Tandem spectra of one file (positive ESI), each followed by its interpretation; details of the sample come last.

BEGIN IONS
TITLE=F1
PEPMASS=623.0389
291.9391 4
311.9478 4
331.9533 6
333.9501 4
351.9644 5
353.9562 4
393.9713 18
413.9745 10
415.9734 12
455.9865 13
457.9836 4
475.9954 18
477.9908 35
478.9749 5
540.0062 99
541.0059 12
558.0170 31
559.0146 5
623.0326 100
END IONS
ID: Likely inorganic or metal-containing ion. A better scan would help confirm this. Confidence 0.76. tR 511 s.

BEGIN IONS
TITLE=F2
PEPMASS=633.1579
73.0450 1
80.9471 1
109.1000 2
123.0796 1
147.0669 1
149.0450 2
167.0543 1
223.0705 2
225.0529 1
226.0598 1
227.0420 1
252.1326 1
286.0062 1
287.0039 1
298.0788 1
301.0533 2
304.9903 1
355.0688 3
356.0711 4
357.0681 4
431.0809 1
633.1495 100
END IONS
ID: Likely siloxane background ion. A better scan would help confirm this. Confidence 0.92. tR 541 s.

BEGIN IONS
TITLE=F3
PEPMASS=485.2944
81.0677 6 C6H9+
85.1009 6 C6H13+
95.0848 5 C7H11+
98.9838 19 H4O4P+
99.1170 3
109.1033 3
111.0870 3
123.1153 5 C9H15+
152.8894 3
155.0116 16
173.0206 5
184.0720 3
188.9172 4
209.0970 3
211.0399 3
239.2354 7 C16H31O+
313.2740 100 C19H37O3+
314.2773 14
END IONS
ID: A weak lead: LPG 16:0, C22H45O9P, [M+H]+. A better scan would help confirm this. Confidence 0.65. tR 403 s.

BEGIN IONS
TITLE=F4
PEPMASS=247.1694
66.0339 15 C4H4N+
76.9337 5
107.0596 19 C6H7N2+
118.9715 4
124.0871 100 C6H10N3+
125.0856 6
148.0862 15 C8H10N3+ loss of C4H9N3
149.0892 5
165.1130 6 C8H13N4+ loss of C4H6N2
229.8949 6
END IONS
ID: Best ion formula, uncertain: C12H19N6+. Confidence 0.74. tR 577 s.

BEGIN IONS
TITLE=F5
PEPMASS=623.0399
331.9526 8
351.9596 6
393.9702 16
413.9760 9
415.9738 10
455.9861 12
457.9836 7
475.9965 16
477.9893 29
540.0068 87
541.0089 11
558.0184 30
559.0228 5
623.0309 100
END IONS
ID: Likely inorganic or metal-containing ion. A better scan would help confirm this. Confidence 0.75. tR 542 s.

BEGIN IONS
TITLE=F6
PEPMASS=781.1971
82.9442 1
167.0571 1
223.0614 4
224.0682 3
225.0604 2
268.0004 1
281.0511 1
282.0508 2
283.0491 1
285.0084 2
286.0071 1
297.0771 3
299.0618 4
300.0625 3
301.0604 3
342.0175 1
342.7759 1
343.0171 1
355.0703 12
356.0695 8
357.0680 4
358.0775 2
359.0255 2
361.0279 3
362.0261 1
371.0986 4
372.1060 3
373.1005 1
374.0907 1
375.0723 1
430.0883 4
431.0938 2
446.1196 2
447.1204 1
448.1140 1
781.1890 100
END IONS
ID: Likely siloxane background ion. A better scan would help confirm this. Confidence 0.93. tR 598 s.

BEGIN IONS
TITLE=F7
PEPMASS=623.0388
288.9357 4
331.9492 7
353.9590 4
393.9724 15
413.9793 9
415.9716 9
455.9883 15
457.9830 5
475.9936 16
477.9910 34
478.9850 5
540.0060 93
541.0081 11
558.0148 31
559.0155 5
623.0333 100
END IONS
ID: Likely inorganic or metal-containing ion. A better scan would help confirm this. Confidence 0.76. tR 479 s.

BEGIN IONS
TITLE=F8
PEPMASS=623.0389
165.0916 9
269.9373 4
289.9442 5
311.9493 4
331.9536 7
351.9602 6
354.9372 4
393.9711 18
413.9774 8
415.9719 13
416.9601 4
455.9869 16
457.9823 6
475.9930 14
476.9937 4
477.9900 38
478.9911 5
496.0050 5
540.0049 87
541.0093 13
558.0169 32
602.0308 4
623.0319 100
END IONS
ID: Likely inorganic or metal-containing ion. A better scan would help confirm this. Confidence 0.76. tR 446 s.

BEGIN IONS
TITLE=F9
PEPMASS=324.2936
62.0596 18
67.0535 62 C5H7+
68.0592 7
69.0693 23 C5H9+
79.0533 34 C6H7+
81.0695 100 C6H9+
83.0828 11
86.0583 6
91.0542 24 C7H7+
93.0697 30 C7H9+
95.0519 5
95.0850 68 C7H11+
96.0874 9
97.0640 16 C6H9O+
97.1007 6 C7H13+
98.0595 8
105.0686 10 C8H9+
107.0847 17 C8H11+
109.1009 56 C8H13+
119.0875 10
121.0991 16 C9H13+
123.1173 10 C9H15+
133.1009 9 C10H13+
137.1356 6
147.1172 13 C11H15+
306.2757 18 C20H36NO+ loss of H2O
307.2625 8 C20H35O2+ loss of NH3
END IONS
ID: C20H38NO2+; most likely C20H34O2 as [M+NH4]+. No structure assigned. A better scan would help confirm this. Confidence 0.78. tR 431 s.

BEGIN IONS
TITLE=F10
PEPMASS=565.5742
80.9473 4
82.9447 4
158.9730 3
190.8973 5
203.0310 4
239.0829 4
272.8216 3
281.1353 4
281.2958 11 C18H37N2+
282.2790 100 C18H36NO+
283.2847 15
284.2822 3
284.8098 5
299.3074 16 C18H39N2O+
309.3265 11 C20H41N2+
310.3107 63 C20H40NO+
311.3101 10
312.3342 3
327.3344 14 C20H43N2O+
563.3262 4
END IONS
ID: [M+H]+ of C36H72N2O2; a weak lead is N-[2-(hexadecanoylamino)ethyl]octadecanamide, CCCCCCCCCCCCCCCCCC(=O)NCCNC(=O)CCCCCCCCCCCCCCC or something close to it. A better scan would help confirm this. Confidence 0.69. tR 581 s.
Candidates for C36H72N2O2 [M+H]+, with the chance of each: 69% N-[2-(hexadecanoylamino)ethyl]octadecanamide, CCCCCCCCCCCCCCCCCC(=O)NCCNC(=O)CCCCCCCCCCCCCCC | 31% other

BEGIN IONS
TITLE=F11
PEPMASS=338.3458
67.0539 10 C5H7+
69.0696 55 C5H9+
71.0852 13 C5H11+
79.0543 21 C6H7+
81.0703 33 C6H9+
83.0489 11 C5H7O+
83.0850 100 C6H11+
85.1021 9 C6H13+
86.0600 16 C4H8NO+
88.0755 10 C4H10NO+
93.0695 24 C7H9+
95.0847 44 C7H11+
96.0860 7
97.0640 34 C6H9O+
97.1007 50 C7H13+
98.1018 8
100.0758 37 C5H10NO+
102.0902 18 C5H12NO+
105.0690 7 C8H9+
107.0848 30 C8H11+
108.0883 7
109.0993 26 C8H13+
111.0803 28 C7H11O+
111.1178 9 C8H15+
114.0911 17 C6H12NO+
121.1009 26 C9H13+
123.1171 14 C9H15+
125.0956 8 C8H13O+
128.1063 10 C7H14NO+
135.1181 27
139.1093 12 C9H15O+
149.1331 13 C11H17+
163.1487 8 C12H19+
184.1680 8 C11H22NO+
296.3310 10 C20H42N+ loss of C2H2O
303.3069 6
END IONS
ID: Likely the lipid FA 22:1 amide (C22H43NO, [M+H]+). Confidence 0.82. tR 586 s.

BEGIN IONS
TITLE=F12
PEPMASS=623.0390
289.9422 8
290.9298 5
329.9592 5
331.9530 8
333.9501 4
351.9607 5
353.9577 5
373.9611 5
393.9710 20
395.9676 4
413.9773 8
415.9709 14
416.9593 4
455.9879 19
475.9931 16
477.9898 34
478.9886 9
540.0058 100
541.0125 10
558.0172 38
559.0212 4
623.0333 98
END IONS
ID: Likely inorganic or metal-containing ion. A better scan would help confirm this. Confidence 0.78. tR 572 s.

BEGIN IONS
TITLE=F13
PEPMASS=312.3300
69.0705 8 C5H9+
71.0856 5 C5H11+
74.0564 5
79.0535 7 C6H7+
88.0755 13 C4H10NO+
102.0916 19 C5H12NO+
116.1077 9 C6H14NO+
186.1851 6 C11H24NO+
312.3277 100 precursor
END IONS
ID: C20H42NO+; most likely C20H41NO as [M+H]+. No structure assigned. Confidence 0.74. tR 549 s.
Candidates for C20H41NO [M+H]+, with the chance of each: 17% Icosanamide, CCCCCCCCCCCCCCCCCCCC(N)=O | 83% other

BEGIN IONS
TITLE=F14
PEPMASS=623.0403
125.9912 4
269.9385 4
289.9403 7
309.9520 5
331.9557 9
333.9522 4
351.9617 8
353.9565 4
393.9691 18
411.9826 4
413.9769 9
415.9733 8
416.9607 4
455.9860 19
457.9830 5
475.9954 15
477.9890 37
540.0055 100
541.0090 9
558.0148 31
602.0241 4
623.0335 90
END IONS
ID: Likely inorganic or metal-containing ion. A better scan would help confirm this. Confidence 0.74. tR 417 s.

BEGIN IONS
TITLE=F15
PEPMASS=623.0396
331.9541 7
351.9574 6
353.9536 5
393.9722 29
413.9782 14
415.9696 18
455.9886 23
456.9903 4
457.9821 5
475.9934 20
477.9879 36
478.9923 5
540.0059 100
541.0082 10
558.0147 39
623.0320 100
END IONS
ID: Likely inorganic or metal-containing ion. A better scan would help confirm this. Confidence 0.72. tR 602 s.

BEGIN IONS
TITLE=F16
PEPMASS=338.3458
67.0538 24 C5H7+
69.0696 80 C5H9+
71.0852 23 C5H11+
72.0441 12 C3H6NO+
72.0812 13 C4H10N+
79.0535 37 C6H7+
81.0696 51 C6H9+
83.0488 13 C5H7O+
83.0851 100 C6H11+
84.0865 11
85.1008 13 C6H13+
86.0603 25 C4H8NO+
86.0963 9 C5H12N+
91.0534 11 C7H7+
93.0693 59 C7H9+
95.0852 78 C7H11+
97.0643 53 C6H9O+
97.1007 66 C7H13+
100.0753 45 C5H10NO+
107.0852 51 C8H11+
109.1009 37 C8H13+
111.0801 41 C7H11O+
111.1167 19 C8H15+
114.0907 35 C6H12NO+
121.1007 45 C9H13+
123.1160 9 C9H15+
125.0959 20 C8H13O+
128.1064 16 C7H14NO+
135.1162 44 C10H15+
139.1116 15 C9H15O+
142.1227 9 C8H16NO+
149.1324 28 C11H17+
153.1275 9 C10H17O+
163.1471 11 C12H19+
296.3322 12 C20H42N+ loss of C2H2O
303.3051 8 C22H39+ loss of H2O + NH3
END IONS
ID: Likely the lipid FA 22:1 amide (C22H43NO, [M+H]+). Confidence 0.83. tR 553 s.

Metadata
Sample origin: Homo sapiens
Acquired on: maXis
Preparation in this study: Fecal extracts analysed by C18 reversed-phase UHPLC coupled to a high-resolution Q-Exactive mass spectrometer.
Material: feces
Clinical group: Crohn's disease
Project: IBD Severity Part 2 Human Samples
MassIVE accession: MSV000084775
